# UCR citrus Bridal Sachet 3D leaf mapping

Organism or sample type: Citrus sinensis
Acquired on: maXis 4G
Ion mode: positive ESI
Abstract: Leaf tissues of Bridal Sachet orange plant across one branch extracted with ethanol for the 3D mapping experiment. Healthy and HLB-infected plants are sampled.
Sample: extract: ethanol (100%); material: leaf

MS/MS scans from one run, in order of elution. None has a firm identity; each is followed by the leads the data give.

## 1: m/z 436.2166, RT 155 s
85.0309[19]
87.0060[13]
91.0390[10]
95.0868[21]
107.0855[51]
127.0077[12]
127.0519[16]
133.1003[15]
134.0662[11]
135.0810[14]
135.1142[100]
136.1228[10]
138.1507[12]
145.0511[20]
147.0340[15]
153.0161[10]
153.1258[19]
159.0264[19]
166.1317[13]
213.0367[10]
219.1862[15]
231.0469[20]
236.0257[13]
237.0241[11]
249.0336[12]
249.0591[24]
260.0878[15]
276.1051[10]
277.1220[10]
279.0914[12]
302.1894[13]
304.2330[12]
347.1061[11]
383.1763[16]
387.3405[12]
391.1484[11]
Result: Best ion formula, uncertain: C19H34NO10+.

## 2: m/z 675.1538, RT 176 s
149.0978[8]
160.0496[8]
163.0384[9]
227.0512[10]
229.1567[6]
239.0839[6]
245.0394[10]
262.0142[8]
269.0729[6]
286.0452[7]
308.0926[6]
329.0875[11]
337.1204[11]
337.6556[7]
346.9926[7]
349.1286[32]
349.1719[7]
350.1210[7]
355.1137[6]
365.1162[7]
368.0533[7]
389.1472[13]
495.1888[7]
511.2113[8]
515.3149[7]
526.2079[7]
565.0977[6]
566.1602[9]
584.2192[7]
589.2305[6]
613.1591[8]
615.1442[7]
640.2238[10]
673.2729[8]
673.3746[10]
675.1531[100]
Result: Best ion formula, uncertain: C29H32NaO17+.
Peak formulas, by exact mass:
- 675.1531 = precursor
- 349.1286 = C18H21O7+
- 329.0875 = C14H17O9+
- 227.0512 = C8H12NaO6+
- 163.0384 = C9H7O3+

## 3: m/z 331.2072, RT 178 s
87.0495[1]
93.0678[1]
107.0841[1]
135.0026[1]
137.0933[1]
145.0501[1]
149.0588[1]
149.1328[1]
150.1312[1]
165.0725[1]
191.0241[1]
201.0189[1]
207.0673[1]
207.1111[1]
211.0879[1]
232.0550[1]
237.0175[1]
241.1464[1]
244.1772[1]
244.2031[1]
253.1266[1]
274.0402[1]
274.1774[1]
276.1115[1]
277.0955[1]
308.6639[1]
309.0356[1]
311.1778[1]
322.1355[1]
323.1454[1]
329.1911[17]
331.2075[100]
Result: Best ion formula, uncertain: C15H32NaO6+. Another ion of the same compound would help confirm this.

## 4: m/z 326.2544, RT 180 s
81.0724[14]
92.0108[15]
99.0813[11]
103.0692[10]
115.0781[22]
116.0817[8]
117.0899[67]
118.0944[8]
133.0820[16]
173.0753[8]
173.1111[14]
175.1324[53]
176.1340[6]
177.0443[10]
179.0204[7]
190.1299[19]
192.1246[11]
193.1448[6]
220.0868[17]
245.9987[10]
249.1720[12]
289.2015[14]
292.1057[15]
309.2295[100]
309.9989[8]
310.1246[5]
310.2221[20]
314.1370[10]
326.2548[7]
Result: The ion is C15H36NO6+. A better scan would help confirm this.

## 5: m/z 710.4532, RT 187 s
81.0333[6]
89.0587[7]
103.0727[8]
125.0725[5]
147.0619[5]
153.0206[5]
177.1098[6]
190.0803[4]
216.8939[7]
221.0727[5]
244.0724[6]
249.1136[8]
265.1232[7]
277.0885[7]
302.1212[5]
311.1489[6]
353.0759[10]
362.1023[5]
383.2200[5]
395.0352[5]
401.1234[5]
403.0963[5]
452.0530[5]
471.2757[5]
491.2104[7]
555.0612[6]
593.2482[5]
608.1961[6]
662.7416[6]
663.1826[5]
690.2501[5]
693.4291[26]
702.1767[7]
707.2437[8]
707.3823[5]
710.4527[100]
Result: Best ion formula, uncertain: C31H68NO16+. A better scan would help confirm this.

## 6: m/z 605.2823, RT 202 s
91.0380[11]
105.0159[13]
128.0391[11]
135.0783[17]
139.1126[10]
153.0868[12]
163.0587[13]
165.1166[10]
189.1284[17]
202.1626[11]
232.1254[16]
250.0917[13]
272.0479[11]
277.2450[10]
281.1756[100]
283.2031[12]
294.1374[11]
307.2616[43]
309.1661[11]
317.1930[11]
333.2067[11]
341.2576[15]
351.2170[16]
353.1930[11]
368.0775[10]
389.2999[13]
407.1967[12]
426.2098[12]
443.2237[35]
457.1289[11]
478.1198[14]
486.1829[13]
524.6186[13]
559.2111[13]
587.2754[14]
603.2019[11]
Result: Precursor loses C12H20O10 to 281.1756. By mass alone: 139.1126 C9H15O+, 91.0380 C3H7O3+. Ranked ion formulas (unconfirmed): C29H41N4O10+ (score 0.14, explains 87%).

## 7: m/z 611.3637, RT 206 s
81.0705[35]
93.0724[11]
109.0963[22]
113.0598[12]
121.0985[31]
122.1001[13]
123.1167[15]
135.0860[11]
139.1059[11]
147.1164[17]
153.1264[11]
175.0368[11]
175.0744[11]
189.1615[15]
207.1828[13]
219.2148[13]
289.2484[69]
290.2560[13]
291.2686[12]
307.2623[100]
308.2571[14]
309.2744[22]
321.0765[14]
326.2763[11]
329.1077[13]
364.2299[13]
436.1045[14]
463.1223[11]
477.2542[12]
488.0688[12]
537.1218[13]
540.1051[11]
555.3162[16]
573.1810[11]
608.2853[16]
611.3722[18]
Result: By mass alone: 147.1164 C11H15+, 123.1167 C9H15+, 81.0705 C6H9+.

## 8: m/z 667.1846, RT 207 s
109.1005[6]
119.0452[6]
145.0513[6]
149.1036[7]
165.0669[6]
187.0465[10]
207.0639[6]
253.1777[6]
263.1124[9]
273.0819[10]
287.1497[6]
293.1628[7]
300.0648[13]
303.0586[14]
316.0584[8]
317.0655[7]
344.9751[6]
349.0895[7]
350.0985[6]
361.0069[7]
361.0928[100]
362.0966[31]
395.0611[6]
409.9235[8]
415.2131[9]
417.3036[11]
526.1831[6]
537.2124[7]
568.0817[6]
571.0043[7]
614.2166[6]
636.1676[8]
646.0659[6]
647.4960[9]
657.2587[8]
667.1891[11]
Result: Best ion formula, uncertain: C30H35O17+.
Peak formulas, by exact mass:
- 667.1891 = precursor
- 415.2131 = C24H31O6+
- 395.0611 = C17H15O11+
- 349.0895 = C17H17O8+
- 317.0655 = C16H13O7+
- 287.1497 = C14H23O6+
- 273.0819 = C8H17O10+
- 263.1124 = C11H19O7+
- 253.1777 = C15H25O3+
- 207.0639 = C11H11O4+
- 109.1005 = C8H13+

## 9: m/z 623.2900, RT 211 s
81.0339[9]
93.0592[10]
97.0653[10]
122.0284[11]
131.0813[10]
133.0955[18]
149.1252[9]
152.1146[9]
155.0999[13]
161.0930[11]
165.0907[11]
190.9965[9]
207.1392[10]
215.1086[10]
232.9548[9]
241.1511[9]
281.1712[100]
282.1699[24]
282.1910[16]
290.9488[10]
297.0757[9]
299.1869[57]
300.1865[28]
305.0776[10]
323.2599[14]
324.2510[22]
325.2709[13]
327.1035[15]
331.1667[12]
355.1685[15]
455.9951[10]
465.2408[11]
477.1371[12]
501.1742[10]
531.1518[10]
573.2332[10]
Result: Precursor loses C12H20O10 to 299.1869. By mass alone: 133.0955 C5H13N2O2+.

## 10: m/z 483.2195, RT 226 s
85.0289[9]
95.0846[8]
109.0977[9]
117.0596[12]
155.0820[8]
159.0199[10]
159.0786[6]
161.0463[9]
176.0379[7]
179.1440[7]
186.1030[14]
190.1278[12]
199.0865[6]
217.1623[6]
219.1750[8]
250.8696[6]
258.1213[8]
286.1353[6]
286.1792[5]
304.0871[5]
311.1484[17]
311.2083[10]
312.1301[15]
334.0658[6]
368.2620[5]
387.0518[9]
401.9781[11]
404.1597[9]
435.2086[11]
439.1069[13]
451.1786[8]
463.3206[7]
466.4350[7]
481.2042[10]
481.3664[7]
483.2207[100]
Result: Best ion formula, uncertain: C22H36NaO10+. This spectrum alone may not be enough to confirm it.

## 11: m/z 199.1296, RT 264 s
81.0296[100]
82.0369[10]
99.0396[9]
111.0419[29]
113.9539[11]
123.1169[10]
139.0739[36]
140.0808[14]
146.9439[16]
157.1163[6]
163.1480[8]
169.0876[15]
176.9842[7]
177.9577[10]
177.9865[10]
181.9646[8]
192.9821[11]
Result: Unknown.

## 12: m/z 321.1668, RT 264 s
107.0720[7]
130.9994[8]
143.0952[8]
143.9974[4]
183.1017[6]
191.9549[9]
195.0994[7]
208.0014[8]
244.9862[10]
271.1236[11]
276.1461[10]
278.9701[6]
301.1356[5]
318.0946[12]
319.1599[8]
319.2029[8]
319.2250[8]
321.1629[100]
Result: Best ion formula, uncertain: C16H26NaO5+. Another ion of the same compound would help confirm this.

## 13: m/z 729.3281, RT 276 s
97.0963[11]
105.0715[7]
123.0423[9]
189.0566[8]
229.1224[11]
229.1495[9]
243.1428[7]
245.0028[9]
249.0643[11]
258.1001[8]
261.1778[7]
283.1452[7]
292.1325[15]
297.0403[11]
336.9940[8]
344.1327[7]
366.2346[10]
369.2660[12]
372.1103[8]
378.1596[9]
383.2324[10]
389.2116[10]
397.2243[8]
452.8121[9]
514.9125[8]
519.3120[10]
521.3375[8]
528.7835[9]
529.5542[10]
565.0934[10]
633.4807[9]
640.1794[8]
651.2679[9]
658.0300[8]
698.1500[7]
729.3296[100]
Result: Best ion formula, uncertain: C33H54NaO16+. Another ion of the same compound would help confirm this.

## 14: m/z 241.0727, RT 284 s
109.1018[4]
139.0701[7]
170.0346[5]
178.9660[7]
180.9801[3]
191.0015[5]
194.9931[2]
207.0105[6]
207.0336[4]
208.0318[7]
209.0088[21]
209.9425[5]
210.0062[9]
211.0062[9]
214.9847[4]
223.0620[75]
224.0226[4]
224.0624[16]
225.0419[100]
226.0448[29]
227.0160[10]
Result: Reads as siloxane background ion.

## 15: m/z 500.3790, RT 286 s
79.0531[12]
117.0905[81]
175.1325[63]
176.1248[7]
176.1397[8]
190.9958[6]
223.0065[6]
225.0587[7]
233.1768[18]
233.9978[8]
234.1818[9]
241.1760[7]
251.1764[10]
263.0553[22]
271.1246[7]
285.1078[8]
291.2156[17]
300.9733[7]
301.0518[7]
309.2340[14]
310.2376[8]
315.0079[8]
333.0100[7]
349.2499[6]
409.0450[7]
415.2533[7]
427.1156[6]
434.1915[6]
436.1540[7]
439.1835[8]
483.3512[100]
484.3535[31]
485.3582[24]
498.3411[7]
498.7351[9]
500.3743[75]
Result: [M+NH4]+ of C24H50O9; probably PPG (8), CC(O)COC(C)COC(C)COC(C)COC(C)COC(C)COC(C)COC(C)CO or a near isomer.
Peak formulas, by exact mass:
- 500.3743 = precursor
- 483.3512 = C24H51O9+ (loss of NH3)
- 251.1764 = C19H23+
- 225.0587 = C7H13O8+
- 175.1325 = C9H19O3+
- 117.0905 = C6H13O2+
- 79.0531 = C6H7+
Ranked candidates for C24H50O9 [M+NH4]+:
- PPG (8), CC(O)COC(C)COC(C)COC(C)COC(C)COC(C)COC(C)COC(C)CO 42%
- CC(O)COC(C)COC(C)COC(C)COCC(C)OCC(C)OCC(C)OCC(C)O 8%
- OCCCOCCCOCCCOCCCOCCCOCCCOCCCOCCCO 4%
- not listed 46%

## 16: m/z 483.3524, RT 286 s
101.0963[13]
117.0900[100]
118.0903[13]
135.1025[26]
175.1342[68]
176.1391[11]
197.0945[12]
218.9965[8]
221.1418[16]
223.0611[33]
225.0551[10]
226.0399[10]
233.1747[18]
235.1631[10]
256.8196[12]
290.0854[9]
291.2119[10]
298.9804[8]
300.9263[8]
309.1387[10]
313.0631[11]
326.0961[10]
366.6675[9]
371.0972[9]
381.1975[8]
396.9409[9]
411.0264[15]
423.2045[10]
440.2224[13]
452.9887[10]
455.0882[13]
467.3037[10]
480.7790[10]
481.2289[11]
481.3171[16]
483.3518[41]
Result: Likely PPG (8), CC(O)COC(C)COC(C)COC(C)COC(C)COC(C)COC(C)COC(C)CO (C24H50O9, [M+H]+).
